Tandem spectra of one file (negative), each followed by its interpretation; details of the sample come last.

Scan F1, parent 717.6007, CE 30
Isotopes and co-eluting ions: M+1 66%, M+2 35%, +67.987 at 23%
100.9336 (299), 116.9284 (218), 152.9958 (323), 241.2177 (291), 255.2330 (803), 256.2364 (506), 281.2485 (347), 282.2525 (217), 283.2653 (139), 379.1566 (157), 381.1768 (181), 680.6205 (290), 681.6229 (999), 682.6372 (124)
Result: Best ion formula, uncertain: C42H83ClNO5-. What was isolated is the M+1 isotope of that ion. Observed at 6.6 min.

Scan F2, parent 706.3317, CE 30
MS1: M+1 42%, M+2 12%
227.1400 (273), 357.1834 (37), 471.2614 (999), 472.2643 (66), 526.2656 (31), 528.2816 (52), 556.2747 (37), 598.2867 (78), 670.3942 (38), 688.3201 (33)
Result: Formula: undetermined. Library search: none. Observed at 3.9 min.

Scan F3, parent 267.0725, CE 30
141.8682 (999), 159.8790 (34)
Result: Best ion formula, uncertain: C9H15O9-. Another ion of the same compound would help confirm this. Some main peaks are unassigned, so the spectrum may be mixed. The spectrum may be mixed. Observed at 4.0 min.

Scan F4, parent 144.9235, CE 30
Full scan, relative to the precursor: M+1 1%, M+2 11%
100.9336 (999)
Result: Reads as inorganic or metal-containing ion. This scan alone may not settle the call. Observed at 4.8 min.

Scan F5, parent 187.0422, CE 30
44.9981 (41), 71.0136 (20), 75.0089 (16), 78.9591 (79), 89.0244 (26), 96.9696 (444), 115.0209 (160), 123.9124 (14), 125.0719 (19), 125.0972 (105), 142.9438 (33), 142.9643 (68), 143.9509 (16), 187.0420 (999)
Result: Low-mass fragments fit 89.0244 C3H5O3-. Formula: undetermined. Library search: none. The spectrum may be mixed. Observed at 0.9 min.

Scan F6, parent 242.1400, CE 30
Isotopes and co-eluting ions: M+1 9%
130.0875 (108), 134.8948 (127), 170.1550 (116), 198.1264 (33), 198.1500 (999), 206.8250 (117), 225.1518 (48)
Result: Mass differences fit CO2 to 198.1500. Ranked ion formulas (unconfirmed): C12H20NO4- (score 0.80, explains 47%). The first would be C12H21NO4 as [M-H]-. If C12H20NO4-: assigned ions: 198.1500 C11H20NO2-, 170.1550 C10H20NO-, 130.0875 C6H12NO2-. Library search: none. Observed at 4.9 min.

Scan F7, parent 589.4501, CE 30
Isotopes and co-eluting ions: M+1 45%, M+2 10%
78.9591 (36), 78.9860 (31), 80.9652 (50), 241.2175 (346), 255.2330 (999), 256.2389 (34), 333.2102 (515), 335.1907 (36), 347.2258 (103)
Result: Ranked ion formulas (unconfirmed): C35H62N2O3P- (score 0.85, explains 71%); C33H65O6S- (score 0.14, explains 85%). The first would be C35H63N2O3P as [M-H]-. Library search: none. Observed at 6.0 min.

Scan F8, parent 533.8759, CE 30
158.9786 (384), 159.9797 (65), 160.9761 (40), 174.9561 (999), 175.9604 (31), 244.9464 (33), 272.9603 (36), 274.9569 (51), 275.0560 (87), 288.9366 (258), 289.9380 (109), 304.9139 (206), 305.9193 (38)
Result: Reads as inorganic or metal-containing ion. Observed at 0.5 min.

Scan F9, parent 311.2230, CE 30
171.1026 (40, C9H15O3-), 185.1185 (16, C10H17O3-), 199.1339 (14, C11H19O3-), 199.8511 (50), 201.1134 (26, C10H17O4-), 223.1709 (30, C14H23O2- loss of C4H8O2), 225.1495 (44, C13H21O3- loss of C5H10O), 235.1703 (15, C15H23O2- loss of C3H8O2), 239.1665 (17), 253.1810 (29, C15H25O3- loss of C3H6O), 275.2013 (62, C18H27O2- loss of 2 H2O), 293.2122 (174, C18H29O3- loss of H2O), 311.2229 (999, C18H31O4- (precursor))
Result: Tentatively the lipid FA 18:2;O2 (C18H32O4, [M-H]-). The spectrum may be mixed. Observed at 5.0 min.

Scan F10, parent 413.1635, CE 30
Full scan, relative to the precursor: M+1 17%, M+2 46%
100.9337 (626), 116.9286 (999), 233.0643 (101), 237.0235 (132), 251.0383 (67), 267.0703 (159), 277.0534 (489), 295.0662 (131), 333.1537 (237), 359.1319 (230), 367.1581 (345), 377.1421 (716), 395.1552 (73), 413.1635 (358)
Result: Mass differences fit 2 H2O to 377.1421, CH2O2 to 367.1581, 3 H2O to 359.1319. Formula: undetermined. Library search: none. Observed at 5.3 min.

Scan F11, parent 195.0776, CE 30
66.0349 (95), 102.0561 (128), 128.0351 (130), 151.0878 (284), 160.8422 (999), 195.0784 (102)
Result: Best ion formula, uncertain: C9H11N2O3-. May be an in-source fragment. Some main peaks are unassigned, so the spectrum may be mixed. The spectrum may be mixed. Observed at 3.7 min.

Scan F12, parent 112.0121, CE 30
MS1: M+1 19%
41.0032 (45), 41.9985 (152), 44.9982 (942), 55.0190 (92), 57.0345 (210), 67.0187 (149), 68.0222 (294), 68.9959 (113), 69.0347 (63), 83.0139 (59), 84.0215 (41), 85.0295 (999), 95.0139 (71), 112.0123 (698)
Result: Ion formula C5H3O3-; adduct and structure open. What was isolated is the M+1 isotope of that ion. Observed at 0.8 min.

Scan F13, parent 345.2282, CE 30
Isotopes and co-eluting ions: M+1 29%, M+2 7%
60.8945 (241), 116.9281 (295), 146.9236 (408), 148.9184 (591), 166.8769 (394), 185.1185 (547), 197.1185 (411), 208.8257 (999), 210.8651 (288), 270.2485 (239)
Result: Best ion formula, uncertain: C18H33O6-. Some main peaks are unassigned, so the spectrum may be mixed. Observed at 5.3 min.

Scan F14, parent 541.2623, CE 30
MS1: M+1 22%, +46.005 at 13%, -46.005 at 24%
127.0513 (66, C5H7N2O2-), 128.0353 (195, C5H6NO3-), 180.1027 (89, C10H14NO2-), 184.0731 (62, C7H10N3O3-), 185.0929 (88, C8H13N2O3-), 202.0837 (45, C7H12N3O4-), 242.1159 (44, C12H18O5-•), 297.1574 (44, C13H21N4O4-), 355.2060 (50), 373.1762 (53, C20H25N2O5-), 466.2277 (75), 511.3257 (106), 523.2503 (218), 541.2621 (999, C23H37N6O9- (precursor))
Result: Ion formula C23H37N6O9-; adduct and structure open. Class: Polypeptides. Observed at 3.2 min.

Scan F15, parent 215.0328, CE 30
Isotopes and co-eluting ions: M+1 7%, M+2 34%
78.9589 (893, O3P-), 89.0243 (584, C3H5O3-), 101.0239 (340, C4H5O3-), 109.1345 (363), 215.0331 (999, C5H12O7P- (precursor))
Result: C5H12O7P-; most likely C5H13O7P as [M-H]-. No structure assigned. Class: Organic phosphoric acids and derivatives. Observed at 0.6 min.
Possible structures for C5H13O7P [M-H]- (probability): 2-C-Methylerythritol 4-phosphate, CC(O)(CO)C(O)COP(=O)(O)O 38% | 2,2,2-trimethoxyethyl dihydrogen phosphate, COC(COP(=O)(O)O)(OC)OC 6% | none of these 56%

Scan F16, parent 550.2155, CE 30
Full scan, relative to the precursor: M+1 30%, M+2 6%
131.0463 (207, C4H7N2O3-), 171.0776 (549, C7H11N2O3-), 201.0881 (384, C8H13N2O4-), 259.1091 (223, C14H15N2O3-), 335.1362 (244, C15H19N4O5-), 364.1615 (289, C15H26NO9-), 405.1785 (350, C19H25N4O6-), 435.1883 (417, C20H27N4O7-), 485.1678 (999, C23H25N4O8- loss of CH7NO2), 503.1788 (228, C23H27N4O9- loss of CH5NO), 515.1785 (619, C24H27N4O9- loss of H2O + NH3), 532.2047 (273, C24H30N5O9- loss of H2O), 533.1891 (205, C24H29N4O10- loss of NH3), 550.2147 (538, C24H32N5O10- (precursor))
Result: Tentatively CC(NC(=O)C(N)CC(=O)O)C(=O)NC(Cc1ccc(O)cc1)C(=O)N1CCCC1C(=O)NC(CO)C(=O)O or a related isomer (C24H33N5O10, [M-H]-). Observed at 3.0 min.
Possible structures for C24H33N5O10 [M-H]- (probability): CC(NC(=O)C(N)CC(=O)O)C(=O)NC(Cc1ccc(O)cc1)C(=O)N1CCCC1C(=O)NC(CO)C(=O)O 36% | none of these 64%

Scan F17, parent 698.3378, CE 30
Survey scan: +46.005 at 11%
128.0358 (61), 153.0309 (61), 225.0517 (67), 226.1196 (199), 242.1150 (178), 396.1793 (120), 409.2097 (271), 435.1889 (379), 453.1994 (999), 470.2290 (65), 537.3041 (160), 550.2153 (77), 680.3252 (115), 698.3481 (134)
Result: Low-mass fragments fit 153.0309 C6H5N2O3-, 128.0358 C5H6NO3-. Ranked ion formulas (unconfirmed): C30H48N7O12- (score 0.09, explains 100%). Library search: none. Observed at 3.5 min.

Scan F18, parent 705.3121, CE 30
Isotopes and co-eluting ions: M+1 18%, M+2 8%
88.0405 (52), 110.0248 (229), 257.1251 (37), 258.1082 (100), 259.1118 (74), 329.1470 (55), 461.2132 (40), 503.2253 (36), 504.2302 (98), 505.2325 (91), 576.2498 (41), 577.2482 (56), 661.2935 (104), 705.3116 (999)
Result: Low-mass fragments fit 110.0248 C5H4NO2-, 88.0405 C3H6NO2-. Formula: undetermined. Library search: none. Observed at 3.3 min.

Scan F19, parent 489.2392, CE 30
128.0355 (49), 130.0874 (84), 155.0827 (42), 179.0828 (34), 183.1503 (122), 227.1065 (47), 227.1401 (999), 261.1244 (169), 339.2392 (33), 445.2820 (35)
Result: Ranked ion formulas (unconfirmed): C21H37N4O7S- (score 0.62, explains 90%). The first would be C21H38N4O7S as [M-H]-. If C21H37N4O7S-: assigned ions: 261.1244 C14H17N2O3-, 227.1401 C11H19N2O3-, 183.1503 C10H19N2O-, 155.0827 C7H11N2O2-, 130.0874 C6H12NO2-, 128.0355 C5H6NO3-. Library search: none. The spectrum may be mixed. Observed at 3.6 min.

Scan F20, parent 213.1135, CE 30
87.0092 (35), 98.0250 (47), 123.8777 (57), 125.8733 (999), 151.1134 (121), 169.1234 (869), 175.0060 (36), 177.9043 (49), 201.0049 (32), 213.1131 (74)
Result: C11H17O4-; most likely C11H18O4 as [M-H]-. No structure assigned. Some main peaks are unassigned, so the spectrum may be mixed. The spectrum may be mixed. Observed at 4.3 min.

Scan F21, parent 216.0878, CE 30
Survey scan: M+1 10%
88.0404 (66, C3H6NO2-), 98.0248 (87, C4H4NO2-), 100.0769 (39), 101.0610 (31), 116.0717 (999, C5H10NO2-), 128.1084 (56, C7H14NO- loss of C2O4), 144.1222 (36), 154.0874 (246, C8H12NO2- loss of CH2O3), 172.0980 (58, C8H14NO3- loss of CO2), 198.0775 (230, C9H12NO4- loss of H2O), 216.0882 (48, C9H14NO5- (precursor))
Result: Tentatively 2-(3-carboxypropanoylamino)-3-methylbutanoic acid, CC(C)C(NC(=O)CCC(=O)O)C(=O)O (C9H15NO5, [M-H]-). Observed at 3.3 min.
Possible structures for C9H15NO5 [M-H]- (probability): 2-(3-carboxypropanoylamino)-3-methylbutanoic acid, CC(C)C(NC(=O)CCC(=O)O)C(=O)O 67% | N-(3-carboxypropanoyl)-norvaline, CCCC(NC(=O)CCC(=O)O)C(=O)O 8% | none of these 25%

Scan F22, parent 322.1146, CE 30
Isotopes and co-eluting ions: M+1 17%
59.0138 (350, C2H3O2-), 71.0139 (133, C3H3O2-), 87.0088 (392, C3H3O3-), 89.0245 (130, C3H5O3-), 103.0038 (491, C3H3O4-), 116.0719 (131, C5H10NO2-), 128.0724 (81, C6H10NO2-), 140.0719 (160, C7H10NO2-), 142.0875 (75, C7H12NO2-), 154.0513 (142, C7H8NO3-), 170.0823 (302, C8H12NO3-), 182.0825 (297, C9H12NO3-), 242.1880 (108), 286.1774 (999)
Result: Best ion formula, uncertain: C12H20NO9-. Observed at 3.3 min.

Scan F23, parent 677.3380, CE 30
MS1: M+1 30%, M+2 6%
127.0513 (34, C5H7N2O2-), 153.0782 (154, C6H9N4O-), 167.0463 (22, C7H7N2O3-), 184.0728 (22, C7H10N3O3-), 242.1148 (69, C10H16N3O4-), 263.1255 (14), 277.1420 (19, C12H17N6O2-), 281.1370 (52, C11H17N6O3-), 321.1314 (26, C13H17N6O4-), 412.2198 (42, C18H30N5O6-), 633.3487 (17, C28H45N10O7- loss of CO2), 659.3282 (41, C29H43N10O8- loss of H2O), 660.3177 (15), 677.3379 (999, C29H45N10O9- (precursor))
Result: Tentatively CC(C)CC(NC(=O)CNC(=O)C(CCC(N)=O)NC(=O)C(N)Cc1cnc[nH]1)C(=O)N1CCCC1C(=O)NC(CCC(N)=O)C(=O)O or a related isomer (C29H46N10O9, [M-H]-). Class: Polypeptides. Observed at 3.0 min.
Possible structures for C29H46N10O9 [M-H]- (probability): CC(C)CC(NC(=O)CNC(=O)C(CCC(N)=O)NC(=O)C(N)Cc1cnc[nH]1)C(=O)N1CCCC1C(=O)NC(CCC(N)=O)C(=O)O 32% | CCC(C)C(NC(=O)CNC(=O)C(CCC(N)=O)NC(=O)C(N)Cc1cnc[nH]1)C(=O)N1CCCC1C(=O)NC(CCC(N)=O)C(=O)O (in silico) 5% | none of these 63%

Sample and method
Organism or sample type: Lacticaseibacillus casei
Instrument: Thermo Orbitrap Exploris 120
Treatment: hydrogen peroxide oxidative stress
Material: bacterial cells
Genotype: wild type
Time: 2 hours
Medium: MRS
Method: negative ion mode, reversed phase
Dose: 1.5 mM
Project: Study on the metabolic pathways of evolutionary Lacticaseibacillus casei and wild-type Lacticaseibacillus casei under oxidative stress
